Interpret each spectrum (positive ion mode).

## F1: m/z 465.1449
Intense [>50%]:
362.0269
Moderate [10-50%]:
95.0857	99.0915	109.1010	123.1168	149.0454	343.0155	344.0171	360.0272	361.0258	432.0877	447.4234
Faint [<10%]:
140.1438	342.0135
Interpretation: Low-mass fragments fit 140.1438 C9H18N+, 123.1168 C9H15+, 109.1010 C8H13+, 99.0915 C5H11N2+, 95.0857 C7H11+. Eluted at 2972 s.

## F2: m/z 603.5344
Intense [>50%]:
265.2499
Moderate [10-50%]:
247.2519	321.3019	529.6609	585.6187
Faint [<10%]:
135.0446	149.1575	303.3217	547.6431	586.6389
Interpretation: Best ion formula, uncertain: C39H71O4+. Eluted at 2976 s.

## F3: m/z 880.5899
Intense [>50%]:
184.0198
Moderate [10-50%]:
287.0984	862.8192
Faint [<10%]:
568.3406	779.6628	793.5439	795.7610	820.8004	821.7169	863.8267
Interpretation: Best ion formula, uncertain: C45H87NO13P+. This ion alone may not settle the call. Eluted at 2981 s.

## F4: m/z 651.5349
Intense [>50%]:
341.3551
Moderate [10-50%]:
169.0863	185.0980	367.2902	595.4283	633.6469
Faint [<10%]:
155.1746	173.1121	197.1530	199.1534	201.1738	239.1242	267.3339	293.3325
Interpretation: The ion is C43H71O4+. A better scan would help confirm this. Much of the strong signal is not assigned to this ion. Eluted at 2982 s.

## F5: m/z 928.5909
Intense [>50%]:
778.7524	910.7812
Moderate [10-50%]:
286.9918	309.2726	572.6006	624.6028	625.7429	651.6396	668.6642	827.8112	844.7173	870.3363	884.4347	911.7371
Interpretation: Best ion formula, uncertain: C49H87NO13P+. Much of the strong signal is not assigned to this ion. Eluted at 2984 s.

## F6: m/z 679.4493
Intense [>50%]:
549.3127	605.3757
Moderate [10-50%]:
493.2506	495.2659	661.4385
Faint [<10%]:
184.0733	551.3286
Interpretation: Precursor loses H2O to 661.4385. Tentative formulas, best first: C42H64O5P+, score 0.29. Eluted at 2987 s.

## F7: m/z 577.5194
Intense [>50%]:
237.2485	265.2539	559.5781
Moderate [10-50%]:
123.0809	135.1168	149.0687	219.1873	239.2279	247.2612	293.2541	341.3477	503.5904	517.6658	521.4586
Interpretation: The ion is C37H69O4+. Eluted at 2989 s.

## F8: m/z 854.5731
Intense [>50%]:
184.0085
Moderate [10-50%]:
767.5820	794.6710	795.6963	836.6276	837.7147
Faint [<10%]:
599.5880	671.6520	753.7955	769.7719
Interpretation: Best ion formula, uncertain: C50H81NO8P+. A better scan would help confirm this. Eluted at 2997 s.

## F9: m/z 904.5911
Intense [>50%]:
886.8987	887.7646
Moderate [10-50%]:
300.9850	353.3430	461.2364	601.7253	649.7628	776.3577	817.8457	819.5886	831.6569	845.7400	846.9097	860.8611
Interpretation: Best ion formula, uncertain: C47H87NO13P+. Much of the strong signal is not assigned to this ion. Eluted at 3009 s.

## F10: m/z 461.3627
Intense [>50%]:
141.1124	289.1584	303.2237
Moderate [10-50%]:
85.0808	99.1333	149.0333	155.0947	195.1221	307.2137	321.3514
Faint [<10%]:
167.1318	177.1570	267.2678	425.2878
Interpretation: Best ion formula, uncertain: C29H49O4+. A better scan would help confirm this. Much of the strong signal is not assigned to this ion. Eluted at 3018 s.

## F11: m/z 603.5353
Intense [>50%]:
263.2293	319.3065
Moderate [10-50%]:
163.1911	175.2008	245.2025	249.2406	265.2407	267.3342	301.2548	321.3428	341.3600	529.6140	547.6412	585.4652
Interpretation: Best ion formula, uncertain: C39H71O4+. Eluted at 3038 s.

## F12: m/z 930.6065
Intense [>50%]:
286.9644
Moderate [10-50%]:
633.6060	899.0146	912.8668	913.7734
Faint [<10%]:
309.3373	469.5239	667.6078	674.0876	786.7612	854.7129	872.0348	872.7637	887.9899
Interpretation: Best ion formula, uncertain: C49H89NO13P+. Eluted at 3040 s.

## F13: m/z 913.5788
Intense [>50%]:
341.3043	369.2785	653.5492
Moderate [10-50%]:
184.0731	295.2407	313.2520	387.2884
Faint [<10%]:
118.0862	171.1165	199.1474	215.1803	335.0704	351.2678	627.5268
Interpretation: Low-mass fragments fit 171.1165 C13H15+, 118.0862 C5H12NO2+. Eluted at 3053 s.

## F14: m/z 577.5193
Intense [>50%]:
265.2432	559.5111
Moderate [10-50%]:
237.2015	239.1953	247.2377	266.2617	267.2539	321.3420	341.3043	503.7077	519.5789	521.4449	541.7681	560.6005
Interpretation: The ion is C37H69O4+. Eluted at 3055 s.

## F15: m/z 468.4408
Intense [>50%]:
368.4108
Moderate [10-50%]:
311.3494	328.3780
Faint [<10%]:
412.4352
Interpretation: The ion is C29H58NO3+. A better scan would help confirm this. Eluted at 3072 s.

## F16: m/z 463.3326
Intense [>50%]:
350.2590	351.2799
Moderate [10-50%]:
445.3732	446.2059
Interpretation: [M+H]+ of C30H42N2O2; a weak lead is 1,4-bis(octylamino)anthracene-9,10-dione, CCCCCCCCNc1ccc(NCCCCCCCC)c2c1C(=O)c1ccccc1C2=O or something close to it. Class: Anthracenes. A better scan would help confirm this. Eluted at 3081 s.
Possible structures for C30H42N2O2 [M+H]+ (probability): 1,4-bis(octylamino)anthracene-9,10-dione, CCCCCCCCNc1ccc(NCCCCCCCC)c2c1C(=O)c1ccccc1C2=O, p=23%; 1,4-bis(2-ethylhexylamino)anthracene-9,10-dione, CCCCC(CC)CNc1ccc(NCC(CC)CCCC)c2c1C(=O)c1ccccc1C2=O, p=23%; something else, p=54%
Annotated peaks: 350.2590 = C25H34O+•; 351.2799 = C24H35N2+

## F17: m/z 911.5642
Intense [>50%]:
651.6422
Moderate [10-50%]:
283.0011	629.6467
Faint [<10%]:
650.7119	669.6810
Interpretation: C49H84O13P+; most likely C49H83O13P as [M+H]+. No structure assigned. Class: Glycerophospholipids. A better scan would help confirm this. Eluted at 3099 s.

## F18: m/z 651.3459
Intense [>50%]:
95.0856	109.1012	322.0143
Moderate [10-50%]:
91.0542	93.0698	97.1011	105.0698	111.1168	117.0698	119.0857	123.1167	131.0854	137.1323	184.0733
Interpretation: Low-mass fragments fit 137.1323 C10H17+, 131.0854 C10H11+, 123.1167 C9H15+, 119.0857 C9H11+, 117.0698 C9H9+, 111.1168 C8H15+, 109.1012 C8H13+, 105.0698 C8H9+, 97.1011 C7H13+, 95.0856 C7H11+, 93.0698 C7H9+, 91.0542 C7H7+. Eluted at 3101 s.

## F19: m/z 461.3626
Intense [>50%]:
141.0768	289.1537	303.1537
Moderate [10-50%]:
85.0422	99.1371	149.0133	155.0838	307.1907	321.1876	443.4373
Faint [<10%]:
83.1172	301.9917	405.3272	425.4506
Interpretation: The ion is C29H49O4+. A better scan would help confirm this. Much of the strong signal is not assigned to this ion. Eluted at 3105 s.

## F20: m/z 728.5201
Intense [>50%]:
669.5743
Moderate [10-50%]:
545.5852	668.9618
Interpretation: The ion is C38H76NNaO8P+. A better scan would help confirm this. Much of the strong signal is not assigned to this ion. Eluted at 3108 s.

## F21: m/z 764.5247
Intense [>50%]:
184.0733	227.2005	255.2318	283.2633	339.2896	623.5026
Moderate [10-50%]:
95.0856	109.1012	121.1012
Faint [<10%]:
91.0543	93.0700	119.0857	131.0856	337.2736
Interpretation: Best ion formula, uncertain: C43H75NO8P+. A better scan would help confirm this. Eluted at 3128 s.
Annotated peaks: 91.0543 = C7H7+; 93.0700 = C7H9+; 95.0856 = C7H11+; 109.1012 = C8H13+; 119.0857 = C9H11+; 121.1012 = C9H13+; 131.0856 = C10H11+; 184.0733 = C5H15NO4P+; 227.2005 = C14H27O2+; 255.2318 = C16H31O2+; 283.2633 = C18H35O2+; 337.2736 = C21H37O3+; 339.2896 = C21H39O3+; 623.5026 = C41H67O4+

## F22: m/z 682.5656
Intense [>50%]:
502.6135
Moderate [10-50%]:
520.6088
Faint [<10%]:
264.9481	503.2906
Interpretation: The ion is C40H76NO7+. A better scan would help confirm this. Much of the strong signal is not assigned to this ion. Eluted at 3141 s.

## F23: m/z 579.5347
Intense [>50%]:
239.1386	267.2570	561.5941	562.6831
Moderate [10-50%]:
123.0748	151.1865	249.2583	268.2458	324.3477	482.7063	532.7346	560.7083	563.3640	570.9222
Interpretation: The ion is C37H71O4+. A better scan would help confirm this. Eluted at 3149 s.

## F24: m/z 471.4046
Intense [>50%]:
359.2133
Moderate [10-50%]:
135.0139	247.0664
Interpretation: The ion is C28H55O5+. A better scan would help confirm this. Much of the strong signal is not assigned to this ion. Eluted at 3164 s.

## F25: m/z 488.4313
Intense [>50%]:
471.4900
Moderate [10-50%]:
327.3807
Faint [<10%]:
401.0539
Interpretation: Best ion formula, uncertain: C28H58NO5+. A better scan would help confirm this. Much of the strong signal is not assigned to this ion. Eluted at 3170 s.

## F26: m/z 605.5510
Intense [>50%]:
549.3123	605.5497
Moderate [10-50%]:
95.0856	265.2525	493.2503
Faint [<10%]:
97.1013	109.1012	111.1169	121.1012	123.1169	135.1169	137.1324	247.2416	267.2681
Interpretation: Best ion formula, uncertain: C39H73O4+. Eluted at 3173 s.

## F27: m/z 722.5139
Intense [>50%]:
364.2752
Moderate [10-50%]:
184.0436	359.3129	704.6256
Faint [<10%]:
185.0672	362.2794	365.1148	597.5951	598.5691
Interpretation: The ion is C41H73NO7P+. Class: Glycerophospholipids. A better scan would help confirm this. Eluted at 3201 s.

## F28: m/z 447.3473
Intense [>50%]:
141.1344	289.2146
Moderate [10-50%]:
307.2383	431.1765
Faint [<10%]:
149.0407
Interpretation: Best ion formula, uncertain: C28H47O4+. Much of the strong signal is not assigned to this ion. Eluted at 3213 s.

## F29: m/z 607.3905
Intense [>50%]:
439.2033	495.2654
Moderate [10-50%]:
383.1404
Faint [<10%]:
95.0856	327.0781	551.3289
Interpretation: C38H56O4P+; most likely C38H55O4P as [M+H]+. No structure assigned. Eluted at 3235 s.
Possible structures for C38H55O4P [M+H]+ (probability): CC(C)(C)c1ccc(OP(=O)(Oc2ccc(C(C)(C)C)cc2C(C)(C)C)Oc2ccc(C(C)(C)C)cc2C(C)(C)C)cc1 (in silico), p=16%; (2-tert-butylphenyl) bis(2,4-ditert-butylphenyl) phosphate, CC(C)(C)c1ccc(OP(=O)(Oc2ccccc2C(C)(C)C)Oc2ccc(C(C)(C)C)cc2C(C)(C)C)c(C(C)(C)C)c1, p=4%; something else, p=80%
Annotated peaks: 95.0856 = C7H11+; 327.0781 = C18H16O4P+; 383.1404 = C22H24O4P+; 439.2033 = C26H32O4P+; 495.2654 = C30H40O4P+; 551.3289 = C34H48O4P+ loss of C4H8

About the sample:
Organism or sample type: Homo sapiens
Mass spectrometer: LTQ Orbitrap Velos
Material: primary lung fibroblasts
Time: 12 h
Method: lipidomics LC-MS/MS, HSST3 column, positive mode
Treatment: mock infection (control)
Study: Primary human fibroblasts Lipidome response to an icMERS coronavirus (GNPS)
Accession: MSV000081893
